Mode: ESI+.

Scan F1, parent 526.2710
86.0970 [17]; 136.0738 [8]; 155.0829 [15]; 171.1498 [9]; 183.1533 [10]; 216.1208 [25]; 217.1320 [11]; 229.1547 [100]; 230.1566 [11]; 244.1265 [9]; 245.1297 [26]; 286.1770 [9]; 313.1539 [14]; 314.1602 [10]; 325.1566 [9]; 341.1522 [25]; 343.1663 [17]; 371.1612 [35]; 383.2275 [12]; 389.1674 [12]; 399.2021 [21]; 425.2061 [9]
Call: Small ions: 171.1498 C9H19N2O+, 86.0970 C5H12N+. Commonly read as 86.0970 (leucine or isoleucine immonium), though other structures fit. No formula scored well. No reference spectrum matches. It comes off at 178 s.

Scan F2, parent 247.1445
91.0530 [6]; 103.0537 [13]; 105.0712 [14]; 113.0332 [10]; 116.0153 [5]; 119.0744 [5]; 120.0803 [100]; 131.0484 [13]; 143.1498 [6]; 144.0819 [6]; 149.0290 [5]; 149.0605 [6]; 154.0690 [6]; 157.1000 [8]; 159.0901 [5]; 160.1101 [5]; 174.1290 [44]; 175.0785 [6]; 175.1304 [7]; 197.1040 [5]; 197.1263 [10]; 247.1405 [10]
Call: Ion formula probably C14H19N2O2+. It comes off at 179 s.
Fragment ions: 103.0537 C8H7+; 120.0803 C8H10N+; 131.0484 C9H7O+; 149.0605 C9H9O2+ (loss of C5H10N2)

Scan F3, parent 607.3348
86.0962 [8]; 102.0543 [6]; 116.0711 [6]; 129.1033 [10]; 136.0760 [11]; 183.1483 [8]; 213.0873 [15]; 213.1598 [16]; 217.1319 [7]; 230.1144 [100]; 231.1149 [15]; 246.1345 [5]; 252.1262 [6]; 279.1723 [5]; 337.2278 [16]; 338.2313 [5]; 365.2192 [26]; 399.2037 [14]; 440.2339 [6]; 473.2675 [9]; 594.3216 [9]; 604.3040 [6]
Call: Small ions: 136.0760 C8H10NO+, 116.0711 C5H10NO2+, 102.0543 C4H8NO2+, 86.0962 C5H12N+. No formula scored well. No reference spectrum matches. It comes off at 182 s.

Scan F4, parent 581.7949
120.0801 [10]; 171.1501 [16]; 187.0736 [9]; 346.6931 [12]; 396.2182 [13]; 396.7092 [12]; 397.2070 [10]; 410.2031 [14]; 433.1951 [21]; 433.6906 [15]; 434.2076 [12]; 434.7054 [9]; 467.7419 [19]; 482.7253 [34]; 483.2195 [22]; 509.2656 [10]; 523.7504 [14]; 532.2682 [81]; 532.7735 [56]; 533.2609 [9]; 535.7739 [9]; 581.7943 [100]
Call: Small ions: 171.1501 C9H19N2O+, 120.0801 C8H10N+. No formula scored well. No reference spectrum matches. It comes off at 186 s.

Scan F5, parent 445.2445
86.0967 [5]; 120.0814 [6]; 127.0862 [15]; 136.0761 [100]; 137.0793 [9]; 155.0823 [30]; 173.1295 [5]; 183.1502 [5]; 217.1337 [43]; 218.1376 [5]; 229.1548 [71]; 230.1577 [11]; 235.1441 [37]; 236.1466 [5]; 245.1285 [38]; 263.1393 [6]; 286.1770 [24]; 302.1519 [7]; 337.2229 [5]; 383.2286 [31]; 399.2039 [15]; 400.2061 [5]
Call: Precursor loses C2H6O to 399.2039. Small ions: 136.0761 C8H10NO+, 120.0814 C8H10N+. Commonly read as 136.0761 (tyrosine immonium), though other structures fit. Formula candidates: C23H33N4O5+ (94% of fragment height). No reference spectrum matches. It comes off at 186 s.

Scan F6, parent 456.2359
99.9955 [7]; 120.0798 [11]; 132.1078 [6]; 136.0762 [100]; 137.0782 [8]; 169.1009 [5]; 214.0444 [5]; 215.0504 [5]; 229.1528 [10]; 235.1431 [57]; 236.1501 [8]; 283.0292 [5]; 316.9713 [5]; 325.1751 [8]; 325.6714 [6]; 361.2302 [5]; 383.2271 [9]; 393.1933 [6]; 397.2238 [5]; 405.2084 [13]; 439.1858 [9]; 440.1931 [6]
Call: Small ions: 169.1009 C13H13+, 136.0762 C8H10NO+. Commonly read as 136.0762 (tyrosine immonium), though other structures fit. No formula scored well. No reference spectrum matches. It comes off at 187 s.

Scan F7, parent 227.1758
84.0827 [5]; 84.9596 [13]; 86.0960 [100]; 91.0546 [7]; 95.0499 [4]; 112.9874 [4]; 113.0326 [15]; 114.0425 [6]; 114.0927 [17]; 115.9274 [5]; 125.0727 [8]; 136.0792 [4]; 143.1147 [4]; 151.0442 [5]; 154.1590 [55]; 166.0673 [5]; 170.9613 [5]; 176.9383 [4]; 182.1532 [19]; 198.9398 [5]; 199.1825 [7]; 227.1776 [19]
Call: Ion C12H23N2O2+, likely [M+H]+ of C12H22N2O2; structure open. Likely class: Carboxylic acids and derivatives. It comes off at 190 s.
Candidates, with the chance of each: 0.19 Cyclo(L-leucyl-leucyl), CC(C)CC1NC(=O)C(CC(C)C)NC1=O as [M+H]+; 0.11 Cyclo-(Leu-Ile), CCC(C)C1N=C(O)C(CC(C)C)N=C1O as [M+H]+; 0.06 Leucylleucine, CC(C)CC(N)C(=O)NC(CC(C)C)C(=O)O as [M+H-H2O]+; 0.64 none of these
Fragment ions: 86.0960 C5H12N+; 91.0546 C7H7+; 95.0499 C6H7O+; 154.1590 C10H20N+ (loss of C2H3NO2); 182.1532 C11H20NO+ (loss of CH3NO); 227.1776 C12H23N2O2+ (precursor)

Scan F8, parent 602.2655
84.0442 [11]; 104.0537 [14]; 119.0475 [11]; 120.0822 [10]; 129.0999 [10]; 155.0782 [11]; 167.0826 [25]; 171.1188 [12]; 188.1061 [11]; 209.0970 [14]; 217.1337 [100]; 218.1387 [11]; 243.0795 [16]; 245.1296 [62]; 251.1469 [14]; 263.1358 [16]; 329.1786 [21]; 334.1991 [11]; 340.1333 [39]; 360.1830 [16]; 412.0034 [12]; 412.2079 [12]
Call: Ion C29H40N5O7S+, likely [M+H]+ of C29H39N5O7S; structure open. A better scan would help confirm this. It comes off at 190 s.
Candidates for C29H39N5O7S [M+H]+, with the chance of each: 0.18 CSCCC(NC(=O)C1CCC(=O)N1)C(=O)N1CCCC1C(=O)NC(Cc1ccccc1)C(=O)N1CCCC1C(=O)O (in silico); 0.82 none of these
Fragment ions: 84.0442 C4H6NO+; 104.0537 C4H10NS+; 119.0475 C6H5N3+•; 188.1061 C12H14NO+; 209.0970 C15H13O+; 217.1337 C13H17N2O+; 245.1296 C14H17N2O2+; 251.1469 C15H23OS+; 263.1358 C9H19N4O5+; 340.1333 C15H22N3O4S+

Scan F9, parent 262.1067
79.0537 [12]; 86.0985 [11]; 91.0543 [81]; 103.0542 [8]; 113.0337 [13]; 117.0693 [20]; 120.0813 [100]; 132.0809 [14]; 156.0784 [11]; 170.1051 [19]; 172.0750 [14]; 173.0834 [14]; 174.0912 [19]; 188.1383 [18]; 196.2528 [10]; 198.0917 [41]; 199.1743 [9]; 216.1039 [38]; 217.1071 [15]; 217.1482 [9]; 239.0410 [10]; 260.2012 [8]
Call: Ion C14H16NO4+, likely [M+H]+ of C14H15NO4; structure open. It comes off at 194 s.
Fragment ions: 79.0537 C6H7+; 91.0543 C7H7+; 103.0542 C8H7+; 117.0693 C9H9+; 120.0813 C8H10N+; 132.0809 C9H10N+; 172.0750 C11H10NO+ (loss of C3H6O3); 173.0834 C11H11NO+•; 174.0912 C11H12NO+ (loss of C3H4O3); 198.0917 C13H12NO+ (loss of CH2O2 + H2O)

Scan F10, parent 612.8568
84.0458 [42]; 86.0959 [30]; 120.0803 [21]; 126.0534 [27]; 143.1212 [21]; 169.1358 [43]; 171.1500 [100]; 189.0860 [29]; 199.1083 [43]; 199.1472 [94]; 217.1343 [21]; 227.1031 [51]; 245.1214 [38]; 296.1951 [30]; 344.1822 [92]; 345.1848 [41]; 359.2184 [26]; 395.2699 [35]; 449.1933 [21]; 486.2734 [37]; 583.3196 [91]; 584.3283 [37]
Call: Small ions: 171.1500 C9H19N2O+, 120.0803 C8H10N+, 86.0959 C5H12N+. Commonly read as 120.0803 (phenylalanine immonium), 86.0959 (leucine or isoleucine immonium), though other structures fit. No formula scored well. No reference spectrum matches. It comes off at 197 s.

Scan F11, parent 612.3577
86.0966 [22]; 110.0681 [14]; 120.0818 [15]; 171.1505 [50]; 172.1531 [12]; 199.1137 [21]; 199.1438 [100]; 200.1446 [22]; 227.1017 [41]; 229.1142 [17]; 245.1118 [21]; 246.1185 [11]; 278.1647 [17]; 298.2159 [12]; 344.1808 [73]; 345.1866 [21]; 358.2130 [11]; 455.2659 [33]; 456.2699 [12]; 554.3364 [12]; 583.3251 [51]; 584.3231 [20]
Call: Small ions: 86.0966 C5H12N+. Commonly read as 86.0966 (leucine or isoleucine immonium), though other structures fit. No formula scored well. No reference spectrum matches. It comes off at 198 s.

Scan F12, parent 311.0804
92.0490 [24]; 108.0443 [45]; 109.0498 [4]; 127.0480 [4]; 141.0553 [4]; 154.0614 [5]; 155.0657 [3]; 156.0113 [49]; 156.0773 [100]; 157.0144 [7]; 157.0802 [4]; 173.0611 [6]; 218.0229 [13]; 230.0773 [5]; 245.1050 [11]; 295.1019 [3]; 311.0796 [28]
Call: Likely Sulfadimethoxine, COc1cc(NS(=O)(=O)c2ccc(N)cc2)nc(OC)n1 (C12H14N4O4S, [M+H]+). Likely class: Benzene and substituted derivatives. It comes off at 200 s.
Candidates for C12H14N4O4S [M+H]+, with the chance of each: 0.79 Sulfadimethoxine, COc1cc(NS(=O)(=O)c2ccc(N)cc2)nc(OC)n1; 0.09 sulphamoprine, COc1cc(OC)nc(NS(=O)(=O)c2ccc(N)cc2)n1; 0.05 Sulfadoxine, COc1ncnc(NS(=O)(=O)c2ccc(N)cc2)c1OC; 0.07 none of these
Fragment ions: 92.0490 C6H6N+; 108.0443 C6H6NO+; 154.0614 C6H8N3O2+; 156.0113 C6H6NO2S+; 156.0773 C6H10N3O2+; 218.0229 C6H8N3O4S+ (loss of C6H7N); 311.0796 C12H15N4O4S+ (precursor)

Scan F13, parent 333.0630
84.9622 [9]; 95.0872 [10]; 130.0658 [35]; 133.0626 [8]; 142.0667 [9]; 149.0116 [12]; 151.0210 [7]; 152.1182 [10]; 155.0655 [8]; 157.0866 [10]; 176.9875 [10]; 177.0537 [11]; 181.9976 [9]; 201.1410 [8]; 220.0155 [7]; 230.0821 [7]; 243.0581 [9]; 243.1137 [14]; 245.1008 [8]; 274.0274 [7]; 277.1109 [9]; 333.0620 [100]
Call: [M+Na]+ of C12H14N4O4S; best candidate, uncertain: Sulfadimethoxine, COc1cc(NS(=O)(=O)c2ccc(N)cc2)nc(OC)n1. Likely class: Benzene and substituted derivatives. This ion alone may not settle the call. It comes off at 202 s.
Fragment ions: 130.0658 C9H8N+; 133.0626 C7H10NaO+; 151.0210 C8H7OS+; 157.0866 C8H13O3+; 177.0537 C10H9O3+; 220.0155 C7H7N3NaO2S+; 245.1008 C10H14N4NaO2+ (loss of C2O2S); 274.0274 C12H8N3O3S+ (loss of H6NNaO); 333.0620 C12H14N4NaO4S+ (precursor)

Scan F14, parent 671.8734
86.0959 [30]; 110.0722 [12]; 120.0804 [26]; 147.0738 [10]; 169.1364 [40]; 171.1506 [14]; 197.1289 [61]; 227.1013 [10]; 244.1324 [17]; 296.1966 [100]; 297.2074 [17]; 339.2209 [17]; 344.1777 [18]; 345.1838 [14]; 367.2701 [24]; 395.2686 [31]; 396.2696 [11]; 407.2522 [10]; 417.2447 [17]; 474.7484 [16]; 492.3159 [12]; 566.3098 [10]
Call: Small ions: 120.0804 C8H10N+, 86.0959 C5H12N+. Commonly read as 120.0804 (phenylalanine immonium), 86.0959 (leucine or isoleucine immonium), though other structures fit. No formula scored well. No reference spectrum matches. It comes off at 204 s.

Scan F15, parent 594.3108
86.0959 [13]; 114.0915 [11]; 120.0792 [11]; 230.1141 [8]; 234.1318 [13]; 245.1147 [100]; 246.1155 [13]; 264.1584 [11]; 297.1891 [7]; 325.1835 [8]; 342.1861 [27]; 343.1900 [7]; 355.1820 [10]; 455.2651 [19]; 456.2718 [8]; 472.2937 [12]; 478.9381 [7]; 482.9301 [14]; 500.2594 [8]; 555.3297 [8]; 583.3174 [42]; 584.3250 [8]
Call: Small ions: 114.0915 C6H12NO+, 86.0959 C5H12N+. No formula scored well. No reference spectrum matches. It comes off at 205 s.

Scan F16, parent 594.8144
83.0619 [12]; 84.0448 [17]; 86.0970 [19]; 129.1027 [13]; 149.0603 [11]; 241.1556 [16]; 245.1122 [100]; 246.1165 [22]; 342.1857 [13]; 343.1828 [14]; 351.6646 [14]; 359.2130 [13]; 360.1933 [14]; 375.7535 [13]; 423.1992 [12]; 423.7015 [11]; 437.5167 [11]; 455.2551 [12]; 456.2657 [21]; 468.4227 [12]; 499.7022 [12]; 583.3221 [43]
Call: Small ions: 129.1027 C6H13N2O+, 86.0970 C5H12N+, 84.0448 C4H6NO+. Commonly read as 86.0970 (leucine or isoleucine immonium), 84.0448 (glutamate or glutamine fragment), though other structures fit. No formula scored well. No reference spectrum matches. It comes off at 206 s.

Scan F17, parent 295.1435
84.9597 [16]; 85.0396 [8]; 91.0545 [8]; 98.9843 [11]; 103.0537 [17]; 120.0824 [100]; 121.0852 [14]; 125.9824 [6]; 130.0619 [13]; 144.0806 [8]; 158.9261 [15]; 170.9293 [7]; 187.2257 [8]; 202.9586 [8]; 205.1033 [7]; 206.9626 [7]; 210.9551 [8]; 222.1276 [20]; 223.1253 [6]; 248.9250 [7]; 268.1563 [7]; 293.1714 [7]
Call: Ion formula probably C18H19N2O2+. Much of the strong signal is not assigned to this ion. It comes off at 206 s.

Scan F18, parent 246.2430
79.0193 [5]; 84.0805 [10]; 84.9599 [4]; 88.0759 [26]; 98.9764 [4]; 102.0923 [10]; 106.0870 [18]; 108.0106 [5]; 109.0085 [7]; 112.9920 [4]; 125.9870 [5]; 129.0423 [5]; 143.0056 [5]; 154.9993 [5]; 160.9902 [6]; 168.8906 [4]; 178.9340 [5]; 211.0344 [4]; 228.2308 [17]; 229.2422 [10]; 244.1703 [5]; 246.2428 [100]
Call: Composition C14H32NO2+; not identified further. It comes off at 217 s.

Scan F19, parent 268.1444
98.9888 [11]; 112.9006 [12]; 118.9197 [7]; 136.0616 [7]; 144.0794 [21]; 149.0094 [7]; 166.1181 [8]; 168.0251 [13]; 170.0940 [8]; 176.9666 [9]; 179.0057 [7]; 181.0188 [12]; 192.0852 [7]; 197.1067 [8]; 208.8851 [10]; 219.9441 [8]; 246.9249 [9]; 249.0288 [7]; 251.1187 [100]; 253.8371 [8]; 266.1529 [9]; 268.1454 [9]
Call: Ion C16H18N3O+, likely [M+H]+ of C16H17N3O; structure open. It comes off at 224 s.
Fragment ions: 197.1067 C13H13N2+ (loss of C3H5NO); 251.1187 C16H15N2O+ (loss of NH3); 268.1454 C16H18N3O+ (precursor)

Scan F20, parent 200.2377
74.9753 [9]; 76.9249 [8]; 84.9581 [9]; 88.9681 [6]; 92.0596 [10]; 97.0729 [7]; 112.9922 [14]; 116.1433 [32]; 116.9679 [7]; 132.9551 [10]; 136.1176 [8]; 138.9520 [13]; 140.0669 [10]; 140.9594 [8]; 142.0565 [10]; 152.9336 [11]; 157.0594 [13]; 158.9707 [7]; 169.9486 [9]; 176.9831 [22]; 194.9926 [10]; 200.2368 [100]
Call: Ion formula probably C13H30N+. It comes off at 229 s.

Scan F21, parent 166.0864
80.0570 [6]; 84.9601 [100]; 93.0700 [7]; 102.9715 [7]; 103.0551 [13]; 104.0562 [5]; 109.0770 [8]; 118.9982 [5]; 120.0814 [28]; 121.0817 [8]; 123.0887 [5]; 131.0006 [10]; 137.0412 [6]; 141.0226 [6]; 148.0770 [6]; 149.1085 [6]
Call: Composition C9H12NO2+; not identified further. A better scan would help confirm this. Much of the strong signal is not assigned to this ion. It comes off at 245 s.

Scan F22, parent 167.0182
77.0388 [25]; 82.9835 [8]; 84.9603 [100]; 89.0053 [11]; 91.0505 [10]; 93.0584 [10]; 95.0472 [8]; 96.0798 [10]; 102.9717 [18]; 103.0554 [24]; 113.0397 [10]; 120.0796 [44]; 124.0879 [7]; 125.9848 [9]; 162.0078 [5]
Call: Small ions: 77.0388 C6H5+. No formula scored well. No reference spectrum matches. It comes off at 259 s.

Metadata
Source given for the study: multiple bacteria species
Acquired on: maXis
Material: bacterial culture
Extract: methanol
Method: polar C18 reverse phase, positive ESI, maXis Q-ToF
Time: 72 h anaerobic incubation
Strain: Lachnospiraceae sp. ICM7
Medium: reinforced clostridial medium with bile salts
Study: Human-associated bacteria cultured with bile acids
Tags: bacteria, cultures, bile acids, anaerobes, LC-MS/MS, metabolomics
